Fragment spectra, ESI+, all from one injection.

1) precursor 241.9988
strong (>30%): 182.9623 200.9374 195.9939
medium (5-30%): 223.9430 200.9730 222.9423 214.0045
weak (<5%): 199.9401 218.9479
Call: Likely inorganic or metal-containing ion. (p = 0.80). tR 9.5 min. CE 35.

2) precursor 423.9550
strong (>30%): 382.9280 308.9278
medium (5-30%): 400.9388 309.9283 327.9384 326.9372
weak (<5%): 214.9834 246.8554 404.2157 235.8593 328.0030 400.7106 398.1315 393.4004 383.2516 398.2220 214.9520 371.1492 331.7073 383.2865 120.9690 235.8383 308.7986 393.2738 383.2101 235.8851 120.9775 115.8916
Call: Likely inorganic or metal-containing ion. (p = 0.80). tR 9.6 min. CE 35.

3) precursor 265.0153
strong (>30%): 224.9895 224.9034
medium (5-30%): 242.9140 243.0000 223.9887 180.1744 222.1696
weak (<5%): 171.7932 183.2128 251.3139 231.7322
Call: Likely inorganic or metal-containing ion. (p = 0.80). tR 9.6 min. CE 35.

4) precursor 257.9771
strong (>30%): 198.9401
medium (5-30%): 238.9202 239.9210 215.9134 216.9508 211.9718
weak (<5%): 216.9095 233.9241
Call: Likely inorganic or metal-containing ion. (p = 0.80). tR 9.8 min. CE 35.

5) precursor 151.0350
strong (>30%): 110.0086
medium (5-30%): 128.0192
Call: Candidate ion formulas, none certain: C3H7N2O5+ (58% of fragment height). tR 10.1 min. CE 35.

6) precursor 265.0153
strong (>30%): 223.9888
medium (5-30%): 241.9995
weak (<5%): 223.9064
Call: Likely inorganic or metal-containing ion. A better scan would help confirm this. (p = 0.78). tR 10.1 min. CE 35.

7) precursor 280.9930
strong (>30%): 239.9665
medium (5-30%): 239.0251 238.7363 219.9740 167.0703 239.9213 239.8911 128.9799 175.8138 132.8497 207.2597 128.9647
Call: Likely inorganic or metal-containing ion. (p = 0.65). tR 10.1 min. CE 35.

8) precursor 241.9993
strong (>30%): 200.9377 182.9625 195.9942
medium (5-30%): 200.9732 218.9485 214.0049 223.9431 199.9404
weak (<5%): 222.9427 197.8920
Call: Likely inorganic or metal-containing ion. (p = 0.80). tR 10.2 min. CE 35.

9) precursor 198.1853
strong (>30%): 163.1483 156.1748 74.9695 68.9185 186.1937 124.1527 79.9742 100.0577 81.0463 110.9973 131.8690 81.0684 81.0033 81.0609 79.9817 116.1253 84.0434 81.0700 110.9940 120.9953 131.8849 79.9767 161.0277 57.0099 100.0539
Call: Best ion formula, uncertain: C12H24NO+. Some main peaks are unassigned, so the spectrum may be mixed. tR 10.4 min. CE 35.

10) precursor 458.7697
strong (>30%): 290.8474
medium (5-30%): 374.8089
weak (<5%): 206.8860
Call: Likely inorganic or metal-containing ion. A better scan would help confirm this. (p = 0.78). tR 10.8 min. CE 35.

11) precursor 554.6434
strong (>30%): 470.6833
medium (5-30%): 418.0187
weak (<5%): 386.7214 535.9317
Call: Likely inorganic or metal-containing ion. (p = 0.65). tR 11.0 min. CE 35.

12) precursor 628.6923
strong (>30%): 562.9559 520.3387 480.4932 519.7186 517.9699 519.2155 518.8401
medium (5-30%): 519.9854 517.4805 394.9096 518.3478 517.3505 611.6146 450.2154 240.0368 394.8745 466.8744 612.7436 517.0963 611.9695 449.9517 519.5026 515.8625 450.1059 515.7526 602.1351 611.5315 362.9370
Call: Likely inorganic or metal-containing ion. A better scan would help confirm this. (p = 0.78). tR 11.2 min. CE 35.

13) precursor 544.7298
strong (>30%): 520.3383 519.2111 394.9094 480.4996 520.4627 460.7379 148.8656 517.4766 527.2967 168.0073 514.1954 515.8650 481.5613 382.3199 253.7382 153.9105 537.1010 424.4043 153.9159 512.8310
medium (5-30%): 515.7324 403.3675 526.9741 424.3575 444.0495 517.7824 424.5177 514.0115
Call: Likely inorganic or metal-containing ion. A better scan would help confirm this. (p = 0.78). tR 11.4 min. CE 35.

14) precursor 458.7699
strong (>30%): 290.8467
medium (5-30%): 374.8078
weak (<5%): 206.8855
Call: Likely inorganic or metal-containing ion. A better scan would help confirm this. (p = 0.78). tR 11.5 min. CE 35.

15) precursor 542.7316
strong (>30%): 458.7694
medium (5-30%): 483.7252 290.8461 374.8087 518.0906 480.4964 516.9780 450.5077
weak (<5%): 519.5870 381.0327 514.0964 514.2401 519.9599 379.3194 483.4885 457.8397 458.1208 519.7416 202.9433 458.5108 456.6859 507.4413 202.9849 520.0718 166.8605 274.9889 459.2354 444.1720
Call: Likely inorganic or metal-containing ion. (p = 0.65). tR 11.5 min. CE 35.

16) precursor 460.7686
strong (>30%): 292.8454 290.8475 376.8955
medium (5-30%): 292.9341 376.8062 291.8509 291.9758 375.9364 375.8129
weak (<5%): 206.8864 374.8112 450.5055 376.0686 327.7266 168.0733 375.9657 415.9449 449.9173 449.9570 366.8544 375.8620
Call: Likely inorganic or metal-containing ion. (p = 0.65). tR 11.7 min. CE 35.

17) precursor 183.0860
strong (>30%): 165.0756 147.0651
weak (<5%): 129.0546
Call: Tentatively Mannitol, OCC(O)C(O)C(O)C(O)CO or a related isomer (C6H14O6, [M+H]+). (p = 0.63). tR 12.2 min. CE 35.
Peak formulas, by exact mass: 165.0756 = C6H13O5+; 147.0651 = C6H11O4+; 129.0546 = C6H9O3+
Ranked candidates for C6H14O6 [M+H]+: 0.33 Mannitol, OCC(O)C(O)C(O)C(O)CO; 0.67 other

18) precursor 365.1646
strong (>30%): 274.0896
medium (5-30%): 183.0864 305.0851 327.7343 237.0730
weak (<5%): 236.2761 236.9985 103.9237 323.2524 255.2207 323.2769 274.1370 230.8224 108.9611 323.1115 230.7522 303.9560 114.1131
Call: Tentatively Mannitol, OCC(O)C(O)C(O)C(O)CO or a related isomer (C6H14O6, [2M+H]+). Another ion of the same compound would help confirm this. (p = 0.51). tR 12.2 min. CE 35.
Peak formulas, by exact mass: 183.0864 = C6H15O6+

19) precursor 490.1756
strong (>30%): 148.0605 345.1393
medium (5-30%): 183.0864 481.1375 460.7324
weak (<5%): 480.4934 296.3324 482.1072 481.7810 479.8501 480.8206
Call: Candidate ion formulas, none certain: C17H32NO15+ (42% of fragment height); C21H34NO8P2+ (45% of fragment height). If C17H32NO15+: fragments: 345.1393 C12H25O11+, 183.0864 C6H15O6+. tR 12.3 min. CE 35.

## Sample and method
Listed for the study as a whole: Petroselinum crispum, blank sample
Acquired on: LTQ-FT (Thermo Fisher Scientific)
This injection: organism: Petroselinum crispum; cultivar: Paramount; treatment: cultivation shelf grown; tissue: shoot
Study: LC-MS analysis of parsley
